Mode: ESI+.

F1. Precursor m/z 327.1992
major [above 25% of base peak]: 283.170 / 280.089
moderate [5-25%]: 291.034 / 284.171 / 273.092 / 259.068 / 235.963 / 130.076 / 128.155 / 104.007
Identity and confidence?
Tentative composition C14H31O8+. Another ion of the same compound would help confirm this. Much of the strong signal is not assigned to this ion. RT 25.2 min.

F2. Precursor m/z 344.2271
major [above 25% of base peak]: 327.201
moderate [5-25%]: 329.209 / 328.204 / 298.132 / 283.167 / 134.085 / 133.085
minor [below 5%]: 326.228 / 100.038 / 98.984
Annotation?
Precursor loses NH3 to 327.201. RT 25.2 min.

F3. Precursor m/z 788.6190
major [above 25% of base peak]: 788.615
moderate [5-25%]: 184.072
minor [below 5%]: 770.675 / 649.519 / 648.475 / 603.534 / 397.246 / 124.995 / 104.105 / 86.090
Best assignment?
Fragments with one fitting formula: 104.105 C5H14NO+. Possible markers: 104.105 (choline). RT 24.9 min.

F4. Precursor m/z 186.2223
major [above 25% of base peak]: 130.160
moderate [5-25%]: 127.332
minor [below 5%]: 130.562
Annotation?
Tentative composition C12H28N+. This scan alone may not settle the call. RT 25.5 min.

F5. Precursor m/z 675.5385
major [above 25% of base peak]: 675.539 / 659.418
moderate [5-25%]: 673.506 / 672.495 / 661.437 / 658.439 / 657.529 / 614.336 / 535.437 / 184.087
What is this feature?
Tentative composition C37H76N2O6P+. This scan alone may not settle the call. RT 24.8 min.

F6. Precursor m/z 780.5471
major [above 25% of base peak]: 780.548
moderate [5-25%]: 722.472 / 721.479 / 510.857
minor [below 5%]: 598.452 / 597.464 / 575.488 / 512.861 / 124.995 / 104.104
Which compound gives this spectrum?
Tentative composition C42H80NNaO8P+. RT 29.2 min.

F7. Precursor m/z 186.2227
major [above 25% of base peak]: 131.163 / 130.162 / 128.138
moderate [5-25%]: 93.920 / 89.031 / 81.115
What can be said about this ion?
Tentative composition C12H28N+. This scan alone may not settle the call. Much of the strong signal is not assigned to this ion. RT 25.6 min.

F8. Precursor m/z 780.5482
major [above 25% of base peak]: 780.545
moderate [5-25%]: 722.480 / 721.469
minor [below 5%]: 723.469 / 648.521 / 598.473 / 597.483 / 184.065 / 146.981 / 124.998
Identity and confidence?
Ion C42H80NNaO8P+, likely [M+Na]+ of C42H80NO8P; structure open. Class: Glycerophospholipids. (p = 0.81). RT 25.0 min.
Peak formulas, by exact mass: 146.981 C2H5NaO4P+; 721.469 C39H71NaO8P+ (loss of C3H9N); 780.545 C42H80NNaO8P+ (precursor)

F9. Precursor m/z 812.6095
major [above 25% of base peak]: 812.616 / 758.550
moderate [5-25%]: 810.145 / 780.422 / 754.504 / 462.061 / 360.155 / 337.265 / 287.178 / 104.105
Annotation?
Tentative composition C46H87NO8P+. This scan alone may not settle the call. RT 25.3 min.

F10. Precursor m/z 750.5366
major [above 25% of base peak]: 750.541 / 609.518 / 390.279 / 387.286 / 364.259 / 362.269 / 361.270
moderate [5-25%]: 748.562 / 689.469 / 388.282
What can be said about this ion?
Probably PE O-38:6, C43H76NO7P, as [M+H]+. (p = 0.74). RT 24.7 min.
Peak formulas, by exact mass: 361.270 C23H37O3+; 362.269 C22H36NO3+; 387.286 C25H39O3+; 388.282 C24H38NO3+; 750.541 C43H77NO7P+ (precursor)

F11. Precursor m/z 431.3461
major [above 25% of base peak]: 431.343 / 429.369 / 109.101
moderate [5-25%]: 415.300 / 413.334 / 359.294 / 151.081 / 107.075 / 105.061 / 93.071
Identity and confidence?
Precursor loses H2O to 413.334. Fragments with one fitting formula: 93.071 C7H9+. RT 25.1 min.

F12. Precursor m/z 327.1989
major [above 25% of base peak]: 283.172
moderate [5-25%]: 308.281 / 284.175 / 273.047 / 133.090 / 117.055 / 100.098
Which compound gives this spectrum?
Tentatively heptaethylene glycol, OCCOCCOCCOCCOCCOCCOCCO (C14H30O8, [M+H]+). (p = 0.64). RT 24.8 min.
Candidates for C14H30O8 [M+H]+, with the chance of each: heptaethylene glycol, OCCOCCOCCOCCOCCOCCOCCO: 0.64; something else: 0.36
Peak formulas, by exact mass: 117.055 C5H9O3+; 283.172 C12H27O7+ (loss of C2H4O)

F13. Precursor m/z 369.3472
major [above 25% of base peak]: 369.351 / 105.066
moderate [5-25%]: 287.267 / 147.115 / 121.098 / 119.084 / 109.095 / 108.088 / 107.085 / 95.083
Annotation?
Unknown. RT 25.9 min.

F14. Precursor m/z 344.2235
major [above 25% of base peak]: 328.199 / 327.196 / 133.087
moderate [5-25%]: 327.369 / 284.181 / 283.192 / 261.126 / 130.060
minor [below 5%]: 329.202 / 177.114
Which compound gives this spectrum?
Tentative composition C14H34NO8+. This scan alone may not settle the call. RT 25.3 min.

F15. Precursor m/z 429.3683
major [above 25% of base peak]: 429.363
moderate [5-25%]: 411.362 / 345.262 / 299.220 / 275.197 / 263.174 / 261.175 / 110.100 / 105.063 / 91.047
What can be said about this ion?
No annotation. RT 25.3 min.

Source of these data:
Organism or sample type: Homo sapiens
Acquired on: micrOTOF-Q II
This injection: clinical group: COVID-19 (SARS-CoV-2), hospitalized; method: reverse phase C18, ESI positive, micrOTOF-Q II; extract: acetonitrile-methanol (1:1); material: blood
Title: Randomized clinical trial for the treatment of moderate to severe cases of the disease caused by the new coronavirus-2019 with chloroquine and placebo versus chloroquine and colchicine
Tags: SARS-CoV-2, Covid-19, chloroquine, colchicine, CoronaMassKB
